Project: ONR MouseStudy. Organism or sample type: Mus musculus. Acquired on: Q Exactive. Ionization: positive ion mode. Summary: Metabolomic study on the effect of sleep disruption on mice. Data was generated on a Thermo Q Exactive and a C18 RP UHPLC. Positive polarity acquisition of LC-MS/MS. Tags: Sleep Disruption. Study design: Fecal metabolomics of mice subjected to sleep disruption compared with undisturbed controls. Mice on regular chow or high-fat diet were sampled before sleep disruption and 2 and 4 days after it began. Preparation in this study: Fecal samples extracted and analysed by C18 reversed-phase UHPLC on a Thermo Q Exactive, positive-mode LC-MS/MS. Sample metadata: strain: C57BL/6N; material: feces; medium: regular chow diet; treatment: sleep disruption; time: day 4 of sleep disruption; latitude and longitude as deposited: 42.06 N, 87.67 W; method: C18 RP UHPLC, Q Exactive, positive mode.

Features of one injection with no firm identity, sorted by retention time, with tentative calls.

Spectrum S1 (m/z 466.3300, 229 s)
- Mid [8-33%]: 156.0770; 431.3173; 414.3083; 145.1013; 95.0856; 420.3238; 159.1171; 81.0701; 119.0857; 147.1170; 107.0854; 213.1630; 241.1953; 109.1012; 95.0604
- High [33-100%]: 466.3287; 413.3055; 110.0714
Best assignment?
Tentative composition C25H44N3O5+. (p = 0.53).
Candidates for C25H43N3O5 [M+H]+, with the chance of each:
- 10% O=C(O)CCCCCCCCCCCCCCCCCC(=O)NC(Cc1cnc[nH]1)C(=O)O (in silico)
- 90% something else

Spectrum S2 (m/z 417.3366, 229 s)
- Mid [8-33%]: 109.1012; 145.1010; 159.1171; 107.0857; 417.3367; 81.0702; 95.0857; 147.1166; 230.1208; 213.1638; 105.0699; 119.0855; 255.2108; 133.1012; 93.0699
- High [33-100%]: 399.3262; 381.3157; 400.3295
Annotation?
Ion C27H45O3+, likely [M+H-2H2O]+ of C27H48O5; structure open. Likely class: Steroids and steroid derivatives. (p = 0.84).
Candidates, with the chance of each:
- 10% 5beta-Bufol, CC(CCCC(C)(O)CO)C1CCC2C3C(O)CC4CC(O)CCC4(C)C3CC(O)C12C as [M+H-2H2O]+
- 7% Secalciferol, C=C1CCC(O)CC1=CC=C1CCCC2(C)C1CCC2C(C)CCC(O)C(C)(C)O as [M+H]+
- 6% 5b-Cholestane-3a,7a,12a,24,25-pentol, CC(CCC(O)C(C)(C)O)C1CCC2C3C(O)CC4CC(O)CCC4(C)C3CC(O)C12C as [M+H-2H2O]+
- 4% CC(CO)CC(O)CC(C)C1CCC2C3C(O)CC4CC(O)CCC4(C)C3CC(O)C12C as [M+H-2H2O]+
- 73% something else

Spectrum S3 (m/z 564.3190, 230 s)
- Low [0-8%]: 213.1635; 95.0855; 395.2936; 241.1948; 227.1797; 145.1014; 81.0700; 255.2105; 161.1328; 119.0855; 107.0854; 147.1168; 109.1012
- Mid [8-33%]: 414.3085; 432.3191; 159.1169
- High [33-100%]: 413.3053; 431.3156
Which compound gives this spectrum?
Ion C27H50NO9S+, likely [M+NH4]+ of C27H46O9S; structure open.

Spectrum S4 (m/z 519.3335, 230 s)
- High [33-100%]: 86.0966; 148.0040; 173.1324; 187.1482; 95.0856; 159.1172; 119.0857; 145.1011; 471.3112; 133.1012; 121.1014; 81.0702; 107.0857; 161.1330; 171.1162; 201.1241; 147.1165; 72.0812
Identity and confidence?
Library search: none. Formula candidates: C31H43N4O3+, score 0.18. Fragments with one fitting formula: 173.1324 C13H17+, 95.0856 C7H11+, 86.0966 C5H12N+. Commonly read as 86.0966 (leucine or isoleucine immonium), though other structures fit.

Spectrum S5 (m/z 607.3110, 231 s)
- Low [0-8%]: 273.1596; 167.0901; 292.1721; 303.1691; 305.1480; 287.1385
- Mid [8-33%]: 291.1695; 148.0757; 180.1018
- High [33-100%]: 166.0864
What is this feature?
Tentative composition C33H43N4O7+. (p = 0.88)

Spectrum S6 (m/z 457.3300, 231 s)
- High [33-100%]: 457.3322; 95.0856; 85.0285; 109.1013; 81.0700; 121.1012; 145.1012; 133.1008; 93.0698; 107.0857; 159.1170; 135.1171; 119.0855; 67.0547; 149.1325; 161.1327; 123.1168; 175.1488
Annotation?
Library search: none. Formula: undetermined. Fragments with one fitting formula: 109.1013 C8H13+, 95.0856 C7H11+, 85.0285 C4H5O2+.

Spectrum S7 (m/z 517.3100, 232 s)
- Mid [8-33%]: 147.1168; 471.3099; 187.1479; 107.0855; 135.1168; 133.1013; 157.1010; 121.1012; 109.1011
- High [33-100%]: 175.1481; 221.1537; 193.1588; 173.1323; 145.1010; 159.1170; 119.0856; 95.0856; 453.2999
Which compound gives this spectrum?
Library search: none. Formula: undetermined. Fragments with one fitting formula: 159.1170 C12H15+, 145.1010 C11H13+, 119.0856 C9H11+.

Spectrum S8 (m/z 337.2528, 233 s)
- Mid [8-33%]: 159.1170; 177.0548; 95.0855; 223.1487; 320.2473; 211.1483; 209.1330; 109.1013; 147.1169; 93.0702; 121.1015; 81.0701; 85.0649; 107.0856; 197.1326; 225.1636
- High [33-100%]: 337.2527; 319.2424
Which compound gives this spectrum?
Tentative composition C24H33O+. (p = 0.85)

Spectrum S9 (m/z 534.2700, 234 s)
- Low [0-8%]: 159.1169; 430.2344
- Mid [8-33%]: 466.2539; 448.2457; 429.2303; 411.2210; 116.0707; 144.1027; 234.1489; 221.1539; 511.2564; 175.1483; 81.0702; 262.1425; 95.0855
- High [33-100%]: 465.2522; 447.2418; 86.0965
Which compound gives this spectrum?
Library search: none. Formula candidates: C28H40NO9+, score 0.26. Fragments with one fitting formula: 144.1027 C7H14NO2+, 116.0707 C5H10NO2+, 86.0965 C5H12N+. Commonly read as 86.0965 (leucine or isoleucine immonium), though other structures fit.

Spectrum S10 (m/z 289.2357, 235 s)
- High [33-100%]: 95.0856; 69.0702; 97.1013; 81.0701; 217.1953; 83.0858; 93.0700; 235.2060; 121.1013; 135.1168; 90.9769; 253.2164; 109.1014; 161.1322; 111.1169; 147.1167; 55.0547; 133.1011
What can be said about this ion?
Ion C16H33O4+, likely [M+H]+ of C16H32O4; structure open. Likely class: Fatty Acyls. (p = 0.99).
Candidates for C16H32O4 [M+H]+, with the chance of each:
- 13% 10,16-dihydroxyhexadecanoic acid, O=C(O)CCCCCCCCC(O)CCCCCCO
- 5% 9,16-dihydroxy-palmitic acid, O=C(O)CCCCCCCC(O)CCCCCCCO
- 3% 11,16-dihydroxyhexadecanoic acid, O=C(O)CCCCCCCCCC(O)CCCCCO
- 79% something else

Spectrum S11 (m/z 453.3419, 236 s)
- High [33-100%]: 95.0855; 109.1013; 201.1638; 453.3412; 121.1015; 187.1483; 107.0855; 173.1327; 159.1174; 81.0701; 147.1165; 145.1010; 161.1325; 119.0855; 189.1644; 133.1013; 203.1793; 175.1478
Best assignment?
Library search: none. Formula candidates: C23H49O8+, score 0.29. Fragments with one fitting formula: 121.1015 C9H13+, 109.1013 C8H13+, 95.0855 C7H11+.

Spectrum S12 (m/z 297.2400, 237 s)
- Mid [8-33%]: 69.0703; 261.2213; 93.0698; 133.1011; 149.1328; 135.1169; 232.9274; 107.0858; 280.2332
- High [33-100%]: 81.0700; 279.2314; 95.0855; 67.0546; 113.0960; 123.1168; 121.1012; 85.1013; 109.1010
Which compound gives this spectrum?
Tentative composition C18H33O3+. A better scan would help confirm this. (p = 0.61)

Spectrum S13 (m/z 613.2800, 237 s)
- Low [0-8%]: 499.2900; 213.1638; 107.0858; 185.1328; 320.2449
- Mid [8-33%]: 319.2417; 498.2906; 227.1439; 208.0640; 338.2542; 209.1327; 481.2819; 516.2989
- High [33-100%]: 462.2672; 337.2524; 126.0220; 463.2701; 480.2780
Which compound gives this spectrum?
Tentatively 3-Sulfocholyltaurine, CC(CCC(=O)NCCS(=O)(=O)O)C1CCC2C3C(O)CC4CC(OS(=O)(=O)O)CCC4(C)C3CC(O)C12C or a related isomer (C26H45NO10S2, [M+NH4]+). (p = 0.52).
Candidates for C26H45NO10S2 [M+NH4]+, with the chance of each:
- 28% 3-Sulfocholyltaurine, CC(CCC(=O)NCCS(=O)(=O)O)C1CCC2C3C(O)CC4CC(OS(=O)(=O)O)CCC4(C)C3CC(O)C12C
- 14% CC(CCC(=O)NCCS(=O)(=O)O)C1CCC2C3C(OS(=O)(=O)O)CC4CC(O)CCC4(C)C3CC(O)C12C
- 3% CC(CCC(=O)NCCS(=O)(=O)O)C1CCC2C3C(O)CC4CC(O)CCC4(C)C3CC(OS(=O)(=O)O)C12C (in silico)
- 55% something else

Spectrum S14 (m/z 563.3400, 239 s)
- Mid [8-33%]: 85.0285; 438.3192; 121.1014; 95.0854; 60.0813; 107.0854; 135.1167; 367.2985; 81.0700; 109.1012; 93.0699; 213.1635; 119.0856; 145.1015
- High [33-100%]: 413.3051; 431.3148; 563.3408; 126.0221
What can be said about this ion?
Tentative composition C27H51N2O8S+. A better scan would help confirm this. (p = 0.73).
Candidates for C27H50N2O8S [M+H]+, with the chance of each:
- 12% C[N+](C)(C)CC(CC(=O)[O-])OC(=O)CCCCCCCC=CCCCCCCCC(=O)NCCS(=O)(=O)O (in silico)
- 88% something else

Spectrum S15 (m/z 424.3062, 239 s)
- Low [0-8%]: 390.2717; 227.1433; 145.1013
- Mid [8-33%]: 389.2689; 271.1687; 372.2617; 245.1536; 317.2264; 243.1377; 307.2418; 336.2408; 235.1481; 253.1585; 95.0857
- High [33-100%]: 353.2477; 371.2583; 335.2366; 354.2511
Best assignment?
[M+NH4]+ of C24H38O5; best candidate, uncertain: 7-Ketodeoxycholic acid, CC(CCC(=O)O)C1CCC2C3C(=O)CC4CC(O)CCC4(C)C3CC(O)C12C. Likely class: Steroids and steroid derivatives. (p = 0.65).
Candidates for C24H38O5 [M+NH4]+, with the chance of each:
- 65% 7-Ketodeoxycholic acid, CC(CCC(=O)O)C1CCC2C3C(=O)CC4CC(O)CCC4(C)C3CC(O)C12C
- 35% something else

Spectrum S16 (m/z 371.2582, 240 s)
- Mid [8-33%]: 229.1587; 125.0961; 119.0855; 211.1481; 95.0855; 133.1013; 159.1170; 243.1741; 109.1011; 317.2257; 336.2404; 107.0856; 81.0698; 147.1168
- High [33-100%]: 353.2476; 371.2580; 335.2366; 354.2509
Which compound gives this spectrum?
Ion C24H35O3+, likely [M+H-2H2O]+ of C24H38O5; structure open. Likely class: Steroids and steroid derivatives. (p = 0.75).
Candidates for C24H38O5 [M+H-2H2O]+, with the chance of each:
- 12% CC(CCC(=O)O)C1CCC2C3C(=CC(O)C12C)C1(C)CCC(O)CC1CC3O
- 10% CC(CCC(=O)O)C1CCC2C3C(=O)C(O)C4CC(O)CCC4(C)C3CCC12C
- 3% CC(CCC(=O)O)C1CCC2C3C(O)C=C4CC(O)CCC4(C)C3C(O)CC12C
- 75% something else

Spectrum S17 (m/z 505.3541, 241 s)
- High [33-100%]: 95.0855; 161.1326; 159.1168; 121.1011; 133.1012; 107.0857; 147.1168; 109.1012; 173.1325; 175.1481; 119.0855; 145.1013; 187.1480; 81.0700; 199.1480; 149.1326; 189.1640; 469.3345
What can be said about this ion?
Ion C30H49O6+, likely [M+H]+ of C30H48O6; structure open. A better scan would help confirm this. (p = 0.74)

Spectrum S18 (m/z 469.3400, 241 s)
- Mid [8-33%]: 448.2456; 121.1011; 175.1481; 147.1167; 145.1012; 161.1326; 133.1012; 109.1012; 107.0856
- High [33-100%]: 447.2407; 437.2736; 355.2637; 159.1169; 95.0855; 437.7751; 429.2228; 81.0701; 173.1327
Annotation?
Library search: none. Formula: undetermined. Fragments with one fitting formula: 159.1169 C12H15+, 95.0855 C7H11+, 81.0701 C6H9+.

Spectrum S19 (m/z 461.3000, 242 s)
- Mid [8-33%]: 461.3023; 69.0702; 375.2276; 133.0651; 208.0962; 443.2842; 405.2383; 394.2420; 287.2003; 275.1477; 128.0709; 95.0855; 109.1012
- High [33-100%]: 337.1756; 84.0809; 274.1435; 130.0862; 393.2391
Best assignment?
Ion C26H41N2O5+, likely [M+H]+ of C26H40N2O5; structure open. (p = 0.86)

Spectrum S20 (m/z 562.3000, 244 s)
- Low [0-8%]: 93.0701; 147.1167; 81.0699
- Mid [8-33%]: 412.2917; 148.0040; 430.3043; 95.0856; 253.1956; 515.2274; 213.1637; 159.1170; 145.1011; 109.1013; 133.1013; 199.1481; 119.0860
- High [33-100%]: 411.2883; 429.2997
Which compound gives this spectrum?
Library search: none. Formula: undetermined. Fragments with one fitting formula: 159.1170 C12H15+, 145.1011 C11H13+, 95.0856 C7H11+.

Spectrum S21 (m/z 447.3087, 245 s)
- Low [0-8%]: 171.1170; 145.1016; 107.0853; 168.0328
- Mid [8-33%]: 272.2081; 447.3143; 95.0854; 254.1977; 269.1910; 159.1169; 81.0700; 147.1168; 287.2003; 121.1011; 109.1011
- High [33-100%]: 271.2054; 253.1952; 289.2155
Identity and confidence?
Ion C27H43O5+, likely [M+H]+ of C27H42O5; structure open. (p = 0.87)

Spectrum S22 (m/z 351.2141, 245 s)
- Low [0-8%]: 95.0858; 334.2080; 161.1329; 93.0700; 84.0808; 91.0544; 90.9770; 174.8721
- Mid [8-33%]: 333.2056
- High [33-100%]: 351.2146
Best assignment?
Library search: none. Formula: undetermined. Precursor loses H2O to 333.2056. Fragments with one fitting formula: 161.1329 C12H17+, 95.0858 C7H11+, 93.0700 C7H9+.

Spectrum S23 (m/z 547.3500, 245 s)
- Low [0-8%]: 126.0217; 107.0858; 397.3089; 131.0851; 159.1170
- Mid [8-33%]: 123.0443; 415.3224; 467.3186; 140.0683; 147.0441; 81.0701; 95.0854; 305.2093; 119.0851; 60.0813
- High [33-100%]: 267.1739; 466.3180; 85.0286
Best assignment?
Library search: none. Formula candidates: C27H52N2O7P+, score 0.12. Fragments with one fitting formula: 95.0854 C7H11+, 85.0286 C4H5O2+, 81.0701 C6H9+. Commonly read as 85.0286 (the acylcarnitine marker), though other structures fit.

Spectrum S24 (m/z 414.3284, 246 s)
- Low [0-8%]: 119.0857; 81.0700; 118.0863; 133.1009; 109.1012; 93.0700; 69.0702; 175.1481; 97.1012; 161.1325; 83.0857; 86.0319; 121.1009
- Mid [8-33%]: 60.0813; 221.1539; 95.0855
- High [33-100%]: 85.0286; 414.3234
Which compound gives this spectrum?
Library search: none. Formula: undetermined. Fragments with one fitting formula: 95.0855 C7H11+, 85.0286 C4H5O2+, 60.0813 C3H10N+. Commonly read as 85.0286 (the acylcarnitine marker), though other structures fit.

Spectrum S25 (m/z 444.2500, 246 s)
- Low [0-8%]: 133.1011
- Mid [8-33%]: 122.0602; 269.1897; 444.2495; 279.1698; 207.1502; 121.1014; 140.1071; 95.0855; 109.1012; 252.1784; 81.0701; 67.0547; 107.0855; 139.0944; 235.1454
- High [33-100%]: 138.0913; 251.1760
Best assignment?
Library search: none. Formula candidates: C22H39NO6P+, score 0.46; C24H34N3O5+, score 0.21. Fragments with one fitting formula: 121.1014 C9H13+, 109.1012 C8H13+, 95.0855 C7H11+.
